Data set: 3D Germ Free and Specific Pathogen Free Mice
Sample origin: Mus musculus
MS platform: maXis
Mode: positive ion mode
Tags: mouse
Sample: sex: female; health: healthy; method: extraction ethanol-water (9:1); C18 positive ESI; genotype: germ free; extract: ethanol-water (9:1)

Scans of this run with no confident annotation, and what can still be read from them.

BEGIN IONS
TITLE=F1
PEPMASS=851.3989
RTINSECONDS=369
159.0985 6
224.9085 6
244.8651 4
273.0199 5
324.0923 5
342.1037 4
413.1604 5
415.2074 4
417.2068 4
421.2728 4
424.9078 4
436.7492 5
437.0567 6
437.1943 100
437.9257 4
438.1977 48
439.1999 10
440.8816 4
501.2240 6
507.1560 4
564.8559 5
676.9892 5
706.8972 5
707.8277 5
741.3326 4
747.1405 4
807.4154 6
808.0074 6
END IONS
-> Tentative composition C48H60NaO12+. A better scan would help confirm this. (p = 0.71).
Peaks: 417.2068 C27H29O4+

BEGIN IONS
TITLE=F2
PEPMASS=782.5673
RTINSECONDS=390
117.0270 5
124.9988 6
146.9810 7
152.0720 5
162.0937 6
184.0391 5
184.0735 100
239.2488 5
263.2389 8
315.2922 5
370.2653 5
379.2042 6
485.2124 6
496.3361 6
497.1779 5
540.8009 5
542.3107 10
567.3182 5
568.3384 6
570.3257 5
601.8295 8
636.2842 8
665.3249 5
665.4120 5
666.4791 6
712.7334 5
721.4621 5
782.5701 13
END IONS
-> Likely formula C44H80NO8P ([M+H]+, ion C44H81NO8P+). Likely class: Glycerophospholipids. (p = 0.75).
Peaks: 568.3384 C30H51NO7P+; 184.0735 C5H15NO4P+; 184.0391 C11H6NO2+

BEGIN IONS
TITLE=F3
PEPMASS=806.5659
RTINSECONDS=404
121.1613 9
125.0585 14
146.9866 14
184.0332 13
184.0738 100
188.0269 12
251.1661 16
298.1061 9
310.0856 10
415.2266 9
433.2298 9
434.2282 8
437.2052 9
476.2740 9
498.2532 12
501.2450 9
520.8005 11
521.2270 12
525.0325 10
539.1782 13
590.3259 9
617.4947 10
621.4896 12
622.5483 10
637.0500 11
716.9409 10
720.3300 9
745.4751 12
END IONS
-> Probably PC 38:6, C46H80NO8P, as [M+H]+. (p = 0.75).
Peaks: 621.4896 C41H65O4+; 434.2282 C20H37NO7P+; 251.1661 C18H21N+•; 184.0738 C5H15NO4P+

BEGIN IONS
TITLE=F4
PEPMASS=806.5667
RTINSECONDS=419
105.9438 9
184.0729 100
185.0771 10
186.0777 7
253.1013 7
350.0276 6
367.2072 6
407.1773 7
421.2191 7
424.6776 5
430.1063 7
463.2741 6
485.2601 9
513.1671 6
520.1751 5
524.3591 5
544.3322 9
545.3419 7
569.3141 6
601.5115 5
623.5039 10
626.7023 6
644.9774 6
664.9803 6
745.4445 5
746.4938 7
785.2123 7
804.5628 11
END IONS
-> Probably PC 38:6, C46H80NO8P, as [M+H]+. (p = 0.75).
Peaks: 545.3419 C32H50O5P+; 367.2072 C27H27O+; 253.1013 C20H13+; 184.0729 C5H15NO4P+

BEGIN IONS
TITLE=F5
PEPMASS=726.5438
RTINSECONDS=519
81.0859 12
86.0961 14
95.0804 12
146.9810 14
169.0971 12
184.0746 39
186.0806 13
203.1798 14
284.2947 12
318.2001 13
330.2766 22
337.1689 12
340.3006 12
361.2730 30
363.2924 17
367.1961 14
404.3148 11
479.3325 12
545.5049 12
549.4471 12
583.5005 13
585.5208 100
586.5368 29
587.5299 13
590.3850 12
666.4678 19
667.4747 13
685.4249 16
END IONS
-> Tentative composition C41H77NO7P+. A better scan would help confirm this.

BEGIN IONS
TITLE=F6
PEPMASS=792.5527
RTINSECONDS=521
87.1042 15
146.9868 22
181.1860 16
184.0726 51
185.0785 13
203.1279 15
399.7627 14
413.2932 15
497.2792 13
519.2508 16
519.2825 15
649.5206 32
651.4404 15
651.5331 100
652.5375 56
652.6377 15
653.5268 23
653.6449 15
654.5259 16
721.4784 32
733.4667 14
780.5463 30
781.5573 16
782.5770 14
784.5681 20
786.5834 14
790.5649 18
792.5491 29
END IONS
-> Tentative composition C45H79NO8P+.

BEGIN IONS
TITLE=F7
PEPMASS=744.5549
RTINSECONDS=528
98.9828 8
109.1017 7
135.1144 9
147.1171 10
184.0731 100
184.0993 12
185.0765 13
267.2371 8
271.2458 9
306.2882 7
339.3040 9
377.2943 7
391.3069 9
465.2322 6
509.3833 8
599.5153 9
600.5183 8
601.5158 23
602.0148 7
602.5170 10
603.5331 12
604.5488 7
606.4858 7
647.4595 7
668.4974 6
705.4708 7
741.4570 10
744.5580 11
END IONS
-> Tentative composition C41H79NO8P+. Likely class: Glycerophospholipids. (p = 0.75).
Peaks: 744.5580 precursor; 668.4974 C38H71NO6P+ loss of C3H8O2; 603.5331 C39H71O4+; 601.5158 C39H69O4+; 599.5153 C36H72O4P+; 339.3040 C25H39+; 184.0731 C5H15NO4P+; 147.1171 C11H15+; 109.1017 C8H13+

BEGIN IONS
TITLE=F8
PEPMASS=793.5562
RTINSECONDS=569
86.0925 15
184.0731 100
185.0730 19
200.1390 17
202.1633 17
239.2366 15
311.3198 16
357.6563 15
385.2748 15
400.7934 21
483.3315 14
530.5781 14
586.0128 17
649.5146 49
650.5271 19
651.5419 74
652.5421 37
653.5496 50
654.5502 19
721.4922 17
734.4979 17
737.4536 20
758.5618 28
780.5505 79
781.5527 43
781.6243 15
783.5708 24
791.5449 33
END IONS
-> Tentative composition C45H79NO8P+. What was isolated is the M+1 isotope of that ion. (p = 0.63)

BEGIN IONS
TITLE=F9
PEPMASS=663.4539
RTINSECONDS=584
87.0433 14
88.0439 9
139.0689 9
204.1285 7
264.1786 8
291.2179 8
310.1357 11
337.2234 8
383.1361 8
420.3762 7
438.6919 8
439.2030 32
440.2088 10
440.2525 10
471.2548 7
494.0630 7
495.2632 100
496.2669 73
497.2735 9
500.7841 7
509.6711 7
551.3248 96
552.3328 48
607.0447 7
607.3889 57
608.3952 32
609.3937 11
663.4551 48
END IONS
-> Likely Tris(2,4-di-tert-butylphenyl)phosphate, CC(C)(C)c1ccc(OP(=O)(Oc2ccc(C(C)(C)C)cc2C(C)(C)C)Oc2ccc(C(C)(C)C)cc2C(C)(C)C)c(C(C)(C)C)c1 (C42H63O4P, [M+H]+).

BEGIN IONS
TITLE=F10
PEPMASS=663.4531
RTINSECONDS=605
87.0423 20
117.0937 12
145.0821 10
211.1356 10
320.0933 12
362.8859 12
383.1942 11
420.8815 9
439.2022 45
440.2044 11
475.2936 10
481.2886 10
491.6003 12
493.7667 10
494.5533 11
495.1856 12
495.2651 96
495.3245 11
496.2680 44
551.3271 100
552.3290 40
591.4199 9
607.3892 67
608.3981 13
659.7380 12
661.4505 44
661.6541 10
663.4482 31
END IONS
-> [M+H]+ of C42H63O4P; probably Tris(2,4-di-tert-butylphenyl)phosphate, CC(C)(C)c1ccc(OP(=O)(Oc2ccc(C(C)(C)C)cc2C(C)(C)C)Oc2ccc(C(C)(C)C)cc2C(C)(C)C)c(C(C)(C)C)c1 or a near isomer. Likely class: Organic phosphoric acids and derivatives. (p = 0.75).
Peaks: 663.4482 precursor; 608.3981 C38H57O4P+•; 607.3892 C38H56O4P+ loss of C4H8; 551.3271 C34H48O4P+; 495.2651 C30H40O4P+; 481.2886 C30H42O3P+; 439.2022 C26H32O4P+
Structure candidates for C42H63O4P [M+H]+, most likely first: Tris(2,4-di-tert-butylphenyl)phosphate, CC(C)(C)c1ccc(OP(=O)(Oc2ccc(C(C)(C)C)cc2C(C)(C)C)Oc2ccc(C(C)(C)C)cc2C(C)(C)C)c(C(C)(C)C)c1: 0.21; tris(2,6-ditert-butylphenyl) phosphate, CC(C)(C)c1cccc(C(C)(C)C)c1OP(=O)(Oc1c(C(C)(C)C)cccc1C(C)(C)C)Oc1c(C(C)(C)C)cccc1C(C)(C)C: 0.03; not listed: 0.76

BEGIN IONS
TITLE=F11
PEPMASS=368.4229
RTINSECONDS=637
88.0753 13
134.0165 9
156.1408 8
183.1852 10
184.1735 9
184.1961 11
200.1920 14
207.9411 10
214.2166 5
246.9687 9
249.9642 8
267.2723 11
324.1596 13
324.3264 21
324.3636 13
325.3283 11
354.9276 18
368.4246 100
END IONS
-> Tentative composition C25H54N+. A better scan would help confirm this. Much of the strong signal is not assigned to this ion.

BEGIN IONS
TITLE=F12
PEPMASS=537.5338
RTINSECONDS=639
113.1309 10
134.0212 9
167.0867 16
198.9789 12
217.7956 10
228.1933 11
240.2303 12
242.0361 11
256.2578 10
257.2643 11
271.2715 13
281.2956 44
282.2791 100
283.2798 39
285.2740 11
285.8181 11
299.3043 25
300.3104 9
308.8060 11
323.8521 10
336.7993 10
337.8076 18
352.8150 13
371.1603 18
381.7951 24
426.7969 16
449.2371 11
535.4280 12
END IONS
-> Tentative composition C34H69N2O2+. Much of the strong signal is not assigned to this ion.

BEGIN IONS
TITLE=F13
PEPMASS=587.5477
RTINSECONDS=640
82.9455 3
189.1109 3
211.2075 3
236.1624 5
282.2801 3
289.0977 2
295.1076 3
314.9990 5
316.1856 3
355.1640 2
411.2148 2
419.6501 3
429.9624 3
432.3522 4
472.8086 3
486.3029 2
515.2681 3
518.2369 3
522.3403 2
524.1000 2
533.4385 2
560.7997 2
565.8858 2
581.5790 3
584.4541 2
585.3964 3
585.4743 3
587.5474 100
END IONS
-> Tentative composition C36H72N2NaO2+. This ion alone may not settle the call.

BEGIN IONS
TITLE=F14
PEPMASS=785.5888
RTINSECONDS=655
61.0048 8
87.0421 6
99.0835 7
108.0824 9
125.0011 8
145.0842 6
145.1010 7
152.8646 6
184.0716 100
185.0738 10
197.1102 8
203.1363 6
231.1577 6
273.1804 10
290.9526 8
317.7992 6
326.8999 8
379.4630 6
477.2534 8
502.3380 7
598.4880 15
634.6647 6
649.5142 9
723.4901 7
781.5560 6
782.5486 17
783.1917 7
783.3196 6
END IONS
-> Low-mass fragments fit 145.1010 C11H13+.

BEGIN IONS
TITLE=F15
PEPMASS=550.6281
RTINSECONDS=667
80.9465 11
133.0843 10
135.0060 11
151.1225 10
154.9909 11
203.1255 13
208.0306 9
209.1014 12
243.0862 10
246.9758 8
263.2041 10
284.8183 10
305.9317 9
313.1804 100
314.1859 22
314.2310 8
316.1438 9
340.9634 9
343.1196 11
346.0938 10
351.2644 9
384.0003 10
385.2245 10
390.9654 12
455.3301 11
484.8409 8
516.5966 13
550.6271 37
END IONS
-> Tentative composition C38H80N+. Much of the strong signal is not assigned to this ion.

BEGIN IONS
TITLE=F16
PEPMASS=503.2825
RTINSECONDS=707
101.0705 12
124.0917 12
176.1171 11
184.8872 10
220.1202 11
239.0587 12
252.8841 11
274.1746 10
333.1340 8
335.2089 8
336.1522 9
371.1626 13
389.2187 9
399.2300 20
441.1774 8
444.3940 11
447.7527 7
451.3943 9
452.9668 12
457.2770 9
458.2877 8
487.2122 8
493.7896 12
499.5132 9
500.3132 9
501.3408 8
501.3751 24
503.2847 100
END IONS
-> Losses from the precursor: CH2O2 to 457.2770. Low-mass fragments fit 101.0705 C4H9N2O+.

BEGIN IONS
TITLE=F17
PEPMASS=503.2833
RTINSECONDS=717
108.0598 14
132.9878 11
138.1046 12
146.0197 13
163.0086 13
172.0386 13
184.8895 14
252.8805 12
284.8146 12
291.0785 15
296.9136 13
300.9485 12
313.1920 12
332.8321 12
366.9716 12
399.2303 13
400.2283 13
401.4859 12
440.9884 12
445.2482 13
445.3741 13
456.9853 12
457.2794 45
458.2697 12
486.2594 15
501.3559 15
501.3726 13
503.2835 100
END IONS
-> Losses from the precursor: NH3 to 486.2594, CH2O2 to 457.2794.

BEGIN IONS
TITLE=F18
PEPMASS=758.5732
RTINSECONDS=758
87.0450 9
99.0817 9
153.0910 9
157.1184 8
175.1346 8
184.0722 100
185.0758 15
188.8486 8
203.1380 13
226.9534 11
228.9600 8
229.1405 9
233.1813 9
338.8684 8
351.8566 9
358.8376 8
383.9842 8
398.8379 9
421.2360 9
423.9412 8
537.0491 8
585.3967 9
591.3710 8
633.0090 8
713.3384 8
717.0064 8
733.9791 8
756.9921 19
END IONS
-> Likely formula C42H80NO8P ([M+H]+, ion C42H81NO8P+). Likely class: Glycerophospholipids. A better scan would help confirm this. (p = 0.92).
Peaks: 421.2360 C20H38O7P+; 184.0722 C5H15NO4P+; 153.0910 C9H13O2+; 87.0450 C4H7O2+
